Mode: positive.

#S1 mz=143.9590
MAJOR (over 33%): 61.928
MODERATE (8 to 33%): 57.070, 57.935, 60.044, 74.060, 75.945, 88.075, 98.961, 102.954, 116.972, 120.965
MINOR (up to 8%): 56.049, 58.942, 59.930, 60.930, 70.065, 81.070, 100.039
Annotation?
Reads as inorganic or metal-containing ion. Observed at 15.7 min.

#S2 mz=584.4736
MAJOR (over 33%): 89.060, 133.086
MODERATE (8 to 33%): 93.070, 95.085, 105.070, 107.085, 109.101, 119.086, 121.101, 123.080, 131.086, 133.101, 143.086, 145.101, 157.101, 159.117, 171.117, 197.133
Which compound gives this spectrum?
C30H66NO9+; most likely C30H62O9 as [M+NH4]+. No structure assigned. A better scan would help confirm this. Observed at 15.4 min.
Structure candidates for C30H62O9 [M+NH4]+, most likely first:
  CCCCCCCCCCCCCCOCCOCCOCCOCCOCCOCCOCCOCCO, p=0.36
  none of these, p=0.64

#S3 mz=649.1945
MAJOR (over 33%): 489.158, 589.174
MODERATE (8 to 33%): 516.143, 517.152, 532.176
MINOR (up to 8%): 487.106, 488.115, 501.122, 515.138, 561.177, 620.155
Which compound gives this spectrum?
Mass differences fit C2H4O2 to 589.174. Tentative formulas, best first: C30H34N4NaO9S+ (score 0.15, explains 100%). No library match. Observed at 15.2 min.

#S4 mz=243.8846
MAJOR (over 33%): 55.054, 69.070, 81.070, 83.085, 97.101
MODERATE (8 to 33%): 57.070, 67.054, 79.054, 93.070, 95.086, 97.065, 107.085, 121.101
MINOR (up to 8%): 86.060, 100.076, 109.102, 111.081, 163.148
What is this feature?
No confident formula. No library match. Observed at 15.4 min.

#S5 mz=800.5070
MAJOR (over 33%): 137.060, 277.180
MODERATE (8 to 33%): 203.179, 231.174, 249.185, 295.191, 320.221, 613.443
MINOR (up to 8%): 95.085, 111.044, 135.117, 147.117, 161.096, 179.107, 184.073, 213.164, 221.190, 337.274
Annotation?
Low-mass fragments fit 137.060 C8H9O2+, 111.044 C6H7O2+. No confident formula. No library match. Observed at 15.7 min.

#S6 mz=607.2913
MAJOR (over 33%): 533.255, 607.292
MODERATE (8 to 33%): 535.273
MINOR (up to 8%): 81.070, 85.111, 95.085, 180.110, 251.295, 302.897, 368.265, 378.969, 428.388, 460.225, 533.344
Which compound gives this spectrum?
Ion formula probably C36H39N4O5+. Observed at 15.5 min.
Structure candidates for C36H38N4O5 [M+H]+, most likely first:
  C=Cc1c(C)c2cc3[nH]c(c(C)c3C=C)c(=O)c3nc(cc4[nH]c(cc1[nH]2)c(C)c4CCC(=O)OC)C(CCC(=O)OC)=C3C, p=0.25
  none of these, p=0.75

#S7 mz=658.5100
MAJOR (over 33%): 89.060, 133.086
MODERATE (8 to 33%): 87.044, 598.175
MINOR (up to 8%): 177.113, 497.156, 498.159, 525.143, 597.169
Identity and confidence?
Ion formula probably C33H72NO11+. This spectrum alone may not be enough to confirm it. Observed at 15.5 min.
Structure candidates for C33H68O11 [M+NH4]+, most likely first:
  C13-Alcohol-10-ethoxylate, CCCCCCCCCCCCCOCCOCCOCCOCCOCCOCCOCCOCCOCCOCCO, p=0.14
  none of these, p=0.86

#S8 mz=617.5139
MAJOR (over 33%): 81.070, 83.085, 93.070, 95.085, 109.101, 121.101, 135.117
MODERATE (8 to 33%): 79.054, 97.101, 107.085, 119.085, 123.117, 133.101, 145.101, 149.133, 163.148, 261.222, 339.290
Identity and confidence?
Ion formula probably C39H69O5+. Observed at 15.4 min.

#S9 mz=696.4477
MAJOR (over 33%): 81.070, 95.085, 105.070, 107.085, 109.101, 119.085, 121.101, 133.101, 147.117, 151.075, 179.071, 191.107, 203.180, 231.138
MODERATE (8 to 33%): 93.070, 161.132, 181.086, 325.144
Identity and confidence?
Ion formula probably C41H62NO8+. Observed at 15.6 min.

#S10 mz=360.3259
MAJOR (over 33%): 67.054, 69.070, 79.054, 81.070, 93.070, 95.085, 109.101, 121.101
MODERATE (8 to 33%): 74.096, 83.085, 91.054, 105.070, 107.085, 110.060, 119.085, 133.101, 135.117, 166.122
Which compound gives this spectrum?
A weak lead: FA 20:4 amide of isobutylamine, C24H41NO, [M+H]+. Observed at 15.7 min.

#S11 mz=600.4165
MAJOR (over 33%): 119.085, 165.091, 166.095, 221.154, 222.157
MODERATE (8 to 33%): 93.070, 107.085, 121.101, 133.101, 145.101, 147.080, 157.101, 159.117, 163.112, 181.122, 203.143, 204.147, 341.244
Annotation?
Low-mass fragments fit 165.091 C10H13O2+, 119.085 C9H11+, 93.070 C7H9+. No confident formula. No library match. Observed at 15.5 min.

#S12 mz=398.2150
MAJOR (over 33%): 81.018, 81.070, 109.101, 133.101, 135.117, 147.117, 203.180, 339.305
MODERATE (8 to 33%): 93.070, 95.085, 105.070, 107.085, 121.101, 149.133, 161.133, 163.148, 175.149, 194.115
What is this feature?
Low-mass fragments fit 147.117 C11H15+, 135.117 C10H15+, 81.070 C6H9+. Tentative formulas, best first: C18H31F3NO5+ (score 0.21, explains 94%). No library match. Observed at 15.7 min.

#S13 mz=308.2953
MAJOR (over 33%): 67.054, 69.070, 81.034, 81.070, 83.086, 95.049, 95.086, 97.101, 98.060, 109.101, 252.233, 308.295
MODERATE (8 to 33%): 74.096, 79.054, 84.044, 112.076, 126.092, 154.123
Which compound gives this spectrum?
Mass differences fit C4H8 to 252.233. Probably FA 16:2 amide of isobutylamine, C20H37NO, as [M+H]+. Observed at 15.4 min.

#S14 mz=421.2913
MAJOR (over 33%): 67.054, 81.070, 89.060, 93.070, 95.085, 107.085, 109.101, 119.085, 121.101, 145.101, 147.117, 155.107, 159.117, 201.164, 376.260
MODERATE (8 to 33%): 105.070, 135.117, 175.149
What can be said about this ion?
Low-mass fragments fit 155.107 C9H15O2+, 109.101 C8H13+, 107.085 C8H11+. Tentative formulas, best first: C20H41N2O7+ (score 0.25, explains 86%). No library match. Observed at 15.3 min.

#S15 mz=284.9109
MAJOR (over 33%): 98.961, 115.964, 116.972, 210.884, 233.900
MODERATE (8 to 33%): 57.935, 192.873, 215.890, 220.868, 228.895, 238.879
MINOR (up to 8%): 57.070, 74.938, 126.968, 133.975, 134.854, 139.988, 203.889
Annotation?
Reads as inorganic or metal-containing ion. Observed at 15.5 min.

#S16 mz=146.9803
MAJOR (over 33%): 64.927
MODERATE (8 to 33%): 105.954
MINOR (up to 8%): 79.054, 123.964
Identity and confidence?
Reads as inorganic or metal-containing ion. A better scan would help confirm this. Observed at 15.4 min.

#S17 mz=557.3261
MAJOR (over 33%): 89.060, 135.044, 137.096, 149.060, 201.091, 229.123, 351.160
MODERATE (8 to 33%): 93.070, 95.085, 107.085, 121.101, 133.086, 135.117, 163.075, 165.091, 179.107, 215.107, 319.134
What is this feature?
Low-mass fragments fit 165.091 C10H13O2+, 137.096 C9H13O+, 89.060 C4H9O2+. Often a marker: 89.060 (polyethylene glycol unit); isomers are possible. No confident formula. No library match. Observed at 15.5 min.

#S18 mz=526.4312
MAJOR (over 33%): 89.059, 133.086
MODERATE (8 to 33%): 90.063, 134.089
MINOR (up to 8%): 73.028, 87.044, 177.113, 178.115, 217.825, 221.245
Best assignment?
C27H60NO8+; most likely C27H56O8 as [M+NH4]+. No structure assigned. Likely class: Organooxygen compounds. Observed at 15.6 min.
Structure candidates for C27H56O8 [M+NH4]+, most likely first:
  CCCCCCCCCCCCCOCCOCCOCCOCCOCCOCCOCCO, p=0.18
  CCCCCCCCCCCC(C)OCCOCCOCCOCCOCCOCCOCCO (in silico), p=0.06
  none of these, p=0.76

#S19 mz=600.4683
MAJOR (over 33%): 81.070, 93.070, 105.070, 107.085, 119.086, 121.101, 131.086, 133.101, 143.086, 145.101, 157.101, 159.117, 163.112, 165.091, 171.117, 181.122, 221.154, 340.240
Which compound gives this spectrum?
Tentatively Polidocanol, CCCCCCCCCCCCOCCOCCOCCOCCOCCOCCOCCOCCOCCO or a related isomer (C30H62O10, [M+NH4]+). A better scan would help confirm this. Observed at 15.5 min.
Structure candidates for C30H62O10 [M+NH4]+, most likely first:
  Polidocanol, CCCCCCCCCCCCOCCOCCOCCOCCOCCOCCOCCOCCOCCO, p=0.55
  none of these, p=0.45

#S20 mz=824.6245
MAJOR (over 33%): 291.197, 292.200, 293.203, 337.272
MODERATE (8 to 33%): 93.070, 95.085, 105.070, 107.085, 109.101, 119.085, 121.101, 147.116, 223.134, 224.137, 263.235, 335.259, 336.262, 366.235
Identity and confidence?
Low-mass fragments fit 109.101 C8H13+, 107.085 C8H11+, 95.085 C7H11+. No confident formula. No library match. Observed at 15.4 min.

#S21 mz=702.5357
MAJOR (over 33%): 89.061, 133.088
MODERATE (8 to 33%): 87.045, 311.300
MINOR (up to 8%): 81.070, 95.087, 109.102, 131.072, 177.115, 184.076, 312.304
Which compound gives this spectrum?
Ion formula probably C35H76NO12+. Observed at 15.3 min.

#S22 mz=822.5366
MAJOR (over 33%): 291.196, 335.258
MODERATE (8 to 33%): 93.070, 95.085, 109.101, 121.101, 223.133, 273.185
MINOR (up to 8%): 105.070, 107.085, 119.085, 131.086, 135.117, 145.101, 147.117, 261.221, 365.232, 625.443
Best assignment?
C45H76NO12+; most likely C45H72O12 as [M+NH4]+. No structure assigned. Observed at 15.4 min.

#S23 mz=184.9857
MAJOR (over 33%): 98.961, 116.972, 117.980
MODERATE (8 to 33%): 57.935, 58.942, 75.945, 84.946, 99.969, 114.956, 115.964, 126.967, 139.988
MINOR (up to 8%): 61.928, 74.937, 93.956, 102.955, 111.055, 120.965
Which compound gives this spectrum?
Reads as inorganic or metal-containing ion. Observed at 15.3 min.

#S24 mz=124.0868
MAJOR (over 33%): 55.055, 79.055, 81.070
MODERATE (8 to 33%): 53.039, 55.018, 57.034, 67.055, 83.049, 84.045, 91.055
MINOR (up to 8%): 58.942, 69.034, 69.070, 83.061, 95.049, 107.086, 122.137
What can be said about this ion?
C6H10N3+; most likely C6H9N3 as [M+H]+. No structure assigned. Observed at 15.3 min.

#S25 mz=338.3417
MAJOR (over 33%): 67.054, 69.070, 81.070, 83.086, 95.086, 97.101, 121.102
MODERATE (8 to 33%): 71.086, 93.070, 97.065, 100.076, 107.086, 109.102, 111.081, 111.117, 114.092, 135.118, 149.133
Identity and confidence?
Probably FA 22:1 amide, C22H43NO, as [M+H]+. Observed at 15.5 min.

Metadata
Organism: Piper
Mass spectrometer: Orbitrap ID-X
Preparation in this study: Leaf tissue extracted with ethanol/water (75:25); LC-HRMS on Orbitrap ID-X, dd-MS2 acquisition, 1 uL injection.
This injection: material: leaf; method: LC-HRMS Orbitrap ID-X, dd-MS2, 1 uL injection; extract: ethanol/water 75:25
Project: Piper Plants LC-HRMS Screening
